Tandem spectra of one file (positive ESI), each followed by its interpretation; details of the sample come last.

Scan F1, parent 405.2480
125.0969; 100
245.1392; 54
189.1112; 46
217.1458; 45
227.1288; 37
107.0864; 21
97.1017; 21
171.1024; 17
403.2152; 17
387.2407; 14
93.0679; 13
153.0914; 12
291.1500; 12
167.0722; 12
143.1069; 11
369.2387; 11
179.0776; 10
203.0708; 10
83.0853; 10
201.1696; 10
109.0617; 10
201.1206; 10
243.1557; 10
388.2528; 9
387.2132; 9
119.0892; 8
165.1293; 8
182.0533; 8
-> Ion formula probably C20H37O8+. It comes off at 248 s.
Peak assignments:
  m/z 83.0853 C6H11+
  m/z 97.1017 C7H13+
  m/z 107.0864 C8H11+
  m/z 125.0969 C8H13O+
  m/z 143.1069 C8H15O2+
  m/z 153.0914 C9H13O2+
  m/z 171.1024 C9H15O3+
  m/z 189.1112 C9H17O4+
  m/z 203.0708 C12H11O3+
  m/z 227.1288 C12H19O4+
  m/z 245.1392 C12H21O5+

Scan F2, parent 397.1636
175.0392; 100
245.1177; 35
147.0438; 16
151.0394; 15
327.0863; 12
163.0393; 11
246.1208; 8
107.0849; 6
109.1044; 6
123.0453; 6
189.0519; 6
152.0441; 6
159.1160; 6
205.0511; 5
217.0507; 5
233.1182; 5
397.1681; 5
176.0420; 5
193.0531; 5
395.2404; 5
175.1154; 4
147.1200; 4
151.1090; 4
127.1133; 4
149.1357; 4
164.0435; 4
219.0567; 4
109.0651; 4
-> Ion formula probably C23H25O6+. A better scan would help confirm this. It comes off at 255 s.
Peak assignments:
  m/z 107.0849 C8H11+
  m/z 147.0438 C9H7O2+
  m/z 151.0394 C8H7O3+
  m/z 159.1160 C12H15+
  m/z 163.0393 C9H7O3+
  m/z 175.0392 C10H7O3+
  m/z 217.0507 C12H9O4+
  m/z 233.1182 C14H17O3+
  m/z 245.1177 C15H17O3+
  m/z 327.0863 C18H15O6+ (loss of C5H10)
  m/z 397.1681 precursor

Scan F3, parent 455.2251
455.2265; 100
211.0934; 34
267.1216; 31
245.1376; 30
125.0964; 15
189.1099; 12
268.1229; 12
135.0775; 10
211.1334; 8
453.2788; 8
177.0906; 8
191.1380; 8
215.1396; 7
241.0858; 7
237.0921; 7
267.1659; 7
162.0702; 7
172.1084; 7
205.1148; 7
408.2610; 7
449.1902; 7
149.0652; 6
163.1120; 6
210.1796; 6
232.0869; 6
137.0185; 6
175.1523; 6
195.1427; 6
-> Ion formula probably C21H36NaO9+. A better scan would help confirm this. It comes off at 258 s.
Peak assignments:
  m/z 125.0964 C8H13O+
  m/z 135.0775 C7H12NaO+
  m/z 163.1120 C11H15O+
  m/z 177.0906 C11H13O2+
  m/z 211.0934 C9H16NaO4+
  m/z 211.1334 C12H19O3+
  m/z 215.1396 C13H20NaO+
  m/z 237.0921 C16H13O2+
  m/z 241.0858 C15H13O3+
  m/z 455.2265 precursor

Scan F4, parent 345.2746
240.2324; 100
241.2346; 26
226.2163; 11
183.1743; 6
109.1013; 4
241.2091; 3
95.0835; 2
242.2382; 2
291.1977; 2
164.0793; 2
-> Ion formula probably C18H37N2O4+. It comes off at 282 s.
Peak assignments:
  m/z 109.1013 C8H13+
  m/z 183.1743 C12H23O+
  m/z 226.2163 C14H28NO+
  m/z 240.2324 C15H30NO+

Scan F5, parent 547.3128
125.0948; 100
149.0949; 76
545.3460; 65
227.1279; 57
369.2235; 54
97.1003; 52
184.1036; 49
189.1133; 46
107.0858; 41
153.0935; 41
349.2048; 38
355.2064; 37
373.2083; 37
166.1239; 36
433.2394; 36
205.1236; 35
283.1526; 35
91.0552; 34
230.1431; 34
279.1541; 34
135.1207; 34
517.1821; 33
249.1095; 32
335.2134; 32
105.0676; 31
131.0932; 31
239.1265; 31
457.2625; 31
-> Ion formula probably C27H47O11+. A better scan would help confirm this. It comes off at 288 s.

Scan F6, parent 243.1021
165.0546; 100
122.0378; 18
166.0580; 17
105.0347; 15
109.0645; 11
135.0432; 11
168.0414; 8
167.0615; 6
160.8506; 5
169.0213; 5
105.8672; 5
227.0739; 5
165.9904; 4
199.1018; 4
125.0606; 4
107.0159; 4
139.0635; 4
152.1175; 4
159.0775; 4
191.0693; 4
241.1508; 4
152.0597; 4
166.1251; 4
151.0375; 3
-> Ion C15H15O3+, likely [M+H]+ of C15H14O3; structure open. A better scan would help confirm this. It comes off at 295 s.
Peak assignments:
  m/z 109.0645 C7H9O+
  m/z 125.0606 C7H9O2+
  m/z 135.0432 C8H7O2+
  m/z 165.0546 C9H9O3+ (loss of C6H6)

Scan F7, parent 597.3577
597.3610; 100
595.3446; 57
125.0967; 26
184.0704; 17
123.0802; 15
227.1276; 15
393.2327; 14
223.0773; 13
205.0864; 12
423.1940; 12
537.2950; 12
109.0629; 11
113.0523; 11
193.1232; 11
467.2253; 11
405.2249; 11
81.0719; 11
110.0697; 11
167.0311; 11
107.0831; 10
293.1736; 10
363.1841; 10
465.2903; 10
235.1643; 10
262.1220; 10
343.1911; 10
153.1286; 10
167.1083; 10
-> By mass alone: 125.0967 C8H13O+. No confident formula. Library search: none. It comes off at 295 s.

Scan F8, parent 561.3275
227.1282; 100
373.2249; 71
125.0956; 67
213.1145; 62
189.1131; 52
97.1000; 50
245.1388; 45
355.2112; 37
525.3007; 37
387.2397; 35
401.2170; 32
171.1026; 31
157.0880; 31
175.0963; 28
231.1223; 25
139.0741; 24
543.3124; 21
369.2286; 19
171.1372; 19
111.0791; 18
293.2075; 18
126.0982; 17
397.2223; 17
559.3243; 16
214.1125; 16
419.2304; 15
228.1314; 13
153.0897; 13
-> By mass alone: 171.1026 C9H15O3+. No confident formula. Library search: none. It comes off at 298 s.

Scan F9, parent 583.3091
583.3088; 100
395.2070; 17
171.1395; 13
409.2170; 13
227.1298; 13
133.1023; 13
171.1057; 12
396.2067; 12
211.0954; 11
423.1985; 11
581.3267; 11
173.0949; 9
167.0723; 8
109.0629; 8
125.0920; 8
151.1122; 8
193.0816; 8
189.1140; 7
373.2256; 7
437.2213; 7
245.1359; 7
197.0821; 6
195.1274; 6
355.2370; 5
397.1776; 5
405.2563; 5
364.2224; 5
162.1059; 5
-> Composition C28H48NaO11+; not identified further. A better scan would help confirm this. It comes off at 298 s.

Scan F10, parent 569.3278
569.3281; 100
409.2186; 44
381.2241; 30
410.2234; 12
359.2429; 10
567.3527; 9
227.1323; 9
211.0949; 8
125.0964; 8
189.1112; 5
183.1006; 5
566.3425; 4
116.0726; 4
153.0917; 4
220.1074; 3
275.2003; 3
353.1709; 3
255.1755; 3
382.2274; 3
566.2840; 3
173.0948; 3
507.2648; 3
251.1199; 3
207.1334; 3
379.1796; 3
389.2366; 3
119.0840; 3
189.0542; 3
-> Ion C28H50NaO10+, likely [M+Na]+ of C28H50O10; structure open. This ion alone may not settle the call. It comes off at 302 s.
Peak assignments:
  m/z 125.0964 C8H13O+
  m/z 153.0917 C9H13O2+
  m/z 173.0948 C10H14NaO+
  m/z 183.1006 C10H15O3+
  m/z 189.0542 C11H9O3+
  m/z 189.1112 C9H17O4+
  m/z 211.0949 C9H16NaO4+
  m/z 255.1755 C18H23O+
  m/z 275.2003 C18H27O2+
  m/z 381.2241 C19H34NaO6+
  m/z 409.2186 C20H34NaO7+
  m/z 569.3281 precursor

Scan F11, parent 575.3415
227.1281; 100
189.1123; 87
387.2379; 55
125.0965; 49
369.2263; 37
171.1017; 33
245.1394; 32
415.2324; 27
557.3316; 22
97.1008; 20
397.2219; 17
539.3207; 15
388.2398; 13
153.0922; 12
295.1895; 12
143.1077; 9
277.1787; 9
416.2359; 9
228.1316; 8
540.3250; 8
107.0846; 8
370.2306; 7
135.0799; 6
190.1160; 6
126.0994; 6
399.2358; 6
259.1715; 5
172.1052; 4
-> Ion formula probably C29H51O11+. It comes off at 308 s.
Peak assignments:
  m/z 97.1008 C7H13+
  m/z 107.0846 C8H11+
  m/z 125.0965 C8H13O+
  m/z 135.0799 C9H11O+
  m/z 143.1077 C8H15O2+
  m/z 171.1017 C9H15O3+
  m/z 189.1123 C9H17O4+
  m/z 227.1281 C12H19O4+
  m/z 245.1394 C12H21O5+
  m/z 277.1787 C17H25O3+
  m/z 295.1895 C17H27O4+
  m/z 369.2263 C20H33O6+
  m/z 387.2379 C20H35O7+
  m/z 397.2219 C21H33O7+
  m/z 399.2358 C21H35O7+
  m/z 415.2324 C21H35O8+
  m/z 539.3207 C29H47O9+ (loss of 2 H2O)
  m/z 557.3316 C29H49O10+ (loss of H2O)

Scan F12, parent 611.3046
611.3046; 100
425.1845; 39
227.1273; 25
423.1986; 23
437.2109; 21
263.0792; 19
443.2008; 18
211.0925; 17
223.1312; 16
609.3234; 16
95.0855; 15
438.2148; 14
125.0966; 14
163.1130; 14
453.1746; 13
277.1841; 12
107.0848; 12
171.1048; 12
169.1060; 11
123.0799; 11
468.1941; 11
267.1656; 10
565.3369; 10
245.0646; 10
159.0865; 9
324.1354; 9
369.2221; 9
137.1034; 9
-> Composition C29H48NaO12+; not identified further. A better scan would help confirm this. It comes off at 308 s.

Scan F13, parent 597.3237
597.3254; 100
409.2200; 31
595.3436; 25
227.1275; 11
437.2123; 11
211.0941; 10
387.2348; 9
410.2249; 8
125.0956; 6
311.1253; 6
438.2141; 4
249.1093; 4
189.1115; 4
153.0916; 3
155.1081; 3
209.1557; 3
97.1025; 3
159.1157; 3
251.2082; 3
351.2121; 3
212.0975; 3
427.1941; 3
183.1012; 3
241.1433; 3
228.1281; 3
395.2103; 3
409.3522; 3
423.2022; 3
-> Ion formula probably C29H50NaO11+. It comes off at 309 s.
Peak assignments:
  m/z 125.0956 C8H13O+
  m/z 153.0916 C9H13O2+
  m/z 183.1012 C10H15O3+
  m/z 189.1115 C9H17O4+
  m/z 211.0941 C9H16NaO4+
  m/z 227.1275 C12H19O4+
  m/z 241.1433 C13H21O4+
  m/z 249.1093 C12H18NaO4+
  m/z 351.2121 C18H32NaO5+
  m/z 387.2348 C18H36NaO7+
  m/z 437.2123 C21H34NaO8+
  m/z 597.3254 precursor

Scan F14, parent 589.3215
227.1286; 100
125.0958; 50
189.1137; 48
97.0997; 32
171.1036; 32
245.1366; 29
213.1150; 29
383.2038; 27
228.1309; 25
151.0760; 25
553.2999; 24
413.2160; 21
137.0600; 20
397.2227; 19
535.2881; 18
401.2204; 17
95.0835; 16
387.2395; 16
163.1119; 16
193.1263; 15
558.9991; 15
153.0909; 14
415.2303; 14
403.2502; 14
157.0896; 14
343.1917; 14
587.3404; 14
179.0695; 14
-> Ion formula probably C29H49O12+. This ion alone may not settle the call. It comes off at 311 s.

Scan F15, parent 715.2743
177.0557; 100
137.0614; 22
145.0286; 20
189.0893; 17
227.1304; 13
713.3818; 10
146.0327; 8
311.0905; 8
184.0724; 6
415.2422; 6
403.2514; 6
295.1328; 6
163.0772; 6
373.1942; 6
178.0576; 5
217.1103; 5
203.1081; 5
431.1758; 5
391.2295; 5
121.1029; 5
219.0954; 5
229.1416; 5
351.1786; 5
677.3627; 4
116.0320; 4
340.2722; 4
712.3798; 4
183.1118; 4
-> Ion C40H43O12+, likely [M+H]+ of C40H42O12; structure open. It comes off at 314 s.
Peak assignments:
  m/z 145.0286 C9H5O2+
  m/z 177.0557 C10H9O3+
  m/z 203.1081 C13H15O2+
  m/z 295.1328 C19H19O3+
  m/z 311.0905 C18H15O5+
  m/z 351.1786 C19H27O6+
  m/z 373.1942 C29H25+
  m/z 391.2295 C26H31O3+
  m/z 415.2422 C32H31+
Possible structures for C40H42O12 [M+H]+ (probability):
  0.30 COc1cc(C=CC(=O)OCC(Cc2ccc(O)c(OC)c2)C(COC(=O)C=Cc2ccc(O)c(OC)c2)Cc2ccc(O)c(OC)c2)ccc1O
  0.24 COc1ccc(C=CC(=O)OCC(Cc2ccc(O)c(OC)c2)C(COC(=O)C=Cc2ccc(O)c(OC)c2)Cc2ccc(O)c(OC)c2)cc1O
  0.46 none of these

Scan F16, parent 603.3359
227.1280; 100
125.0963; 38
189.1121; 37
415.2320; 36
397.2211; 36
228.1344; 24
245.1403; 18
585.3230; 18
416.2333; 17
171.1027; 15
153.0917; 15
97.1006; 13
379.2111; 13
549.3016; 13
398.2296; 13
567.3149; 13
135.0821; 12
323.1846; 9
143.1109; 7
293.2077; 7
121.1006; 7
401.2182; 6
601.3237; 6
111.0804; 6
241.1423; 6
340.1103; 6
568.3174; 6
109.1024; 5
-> Ion formula probably C30H51O12+. It comes off at 317 s.
Peak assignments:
  m/z 97.1006 C7H13+
  m/z 111.0804 C7H11O+
  m/z 121.1006 C9H13+
  m/z 125.0963 C8H13O+
  m/z 153.0917 C9H13O2+
  m/z 171.1027 C9H15O3+
  m/z 189.1121 C9H17O4+
  m/z 227.1280 C12H19O4+
  m/z 241.1423 C13H21O4+
  m/z 323.1846 C18H27O5+
  m/z 379.2111 C21H31O6+
  m/z 397.2211 C21H33O7+
  m/z 398.2296 C21H34O7+•
  m/z 401.2182 C20H33O8+
  m/z 415.2320 C21H35O8+
  m/z 567.3149 C30H47O10+ (loss of 2 H2O)

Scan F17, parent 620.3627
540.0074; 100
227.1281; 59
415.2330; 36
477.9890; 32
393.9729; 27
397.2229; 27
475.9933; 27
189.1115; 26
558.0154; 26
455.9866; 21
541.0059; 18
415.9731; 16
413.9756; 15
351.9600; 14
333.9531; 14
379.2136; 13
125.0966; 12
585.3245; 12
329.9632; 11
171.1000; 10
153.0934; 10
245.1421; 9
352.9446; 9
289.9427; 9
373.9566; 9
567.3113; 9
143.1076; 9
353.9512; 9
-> Composition C30H54NO12+; not identified further. A better scan would help confirm this. Much of the strong signal is not assigned to this ion. It comes off at 318 s.

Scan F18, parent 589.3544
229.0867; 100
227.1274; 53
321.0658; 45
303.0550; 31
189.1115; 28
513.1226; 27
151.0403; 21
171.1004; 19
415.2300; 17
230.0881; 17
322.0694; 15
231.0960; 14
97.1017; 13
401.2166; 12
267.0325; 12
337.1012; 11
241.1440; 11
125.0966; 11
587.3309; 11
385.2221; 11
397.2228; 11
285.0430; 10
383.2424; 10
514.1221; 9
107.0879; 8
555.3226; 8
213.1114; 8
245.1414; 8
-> By mass alone: 125.0966 C8H13O+, 97.1017 C7H13+. No confident formula. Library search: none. It comes off at 321 s.

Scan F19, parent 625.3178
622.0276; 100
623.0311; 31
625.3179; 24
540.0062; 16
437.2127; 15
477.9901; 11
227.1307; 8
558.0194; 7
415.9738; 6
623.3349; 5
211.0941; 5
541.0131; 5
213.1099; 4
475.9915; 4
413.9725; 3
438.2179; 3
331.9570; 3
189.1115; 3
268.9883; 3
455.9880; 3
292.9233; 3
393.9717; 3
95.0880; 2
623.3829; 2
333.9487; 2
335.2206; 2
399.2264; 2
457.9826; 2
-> Composition C30H50NaO12+; not identified further. This ion alone may not settle the call. Much of the strong signal is not assigned to this ion. It comes off at 324 s.

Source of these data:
Organism: Homo sapiens
Mass spectrometer: maXis
Sample: method: reverse phase C18, ESI positive, maXis Impact HD; clinical group: transplant recipients, chronic illness; time: lab visit; treatment: immunosuppressant therapy after organ transplant; side: Right; extract: methanol 100%; material: face skin swab
Study: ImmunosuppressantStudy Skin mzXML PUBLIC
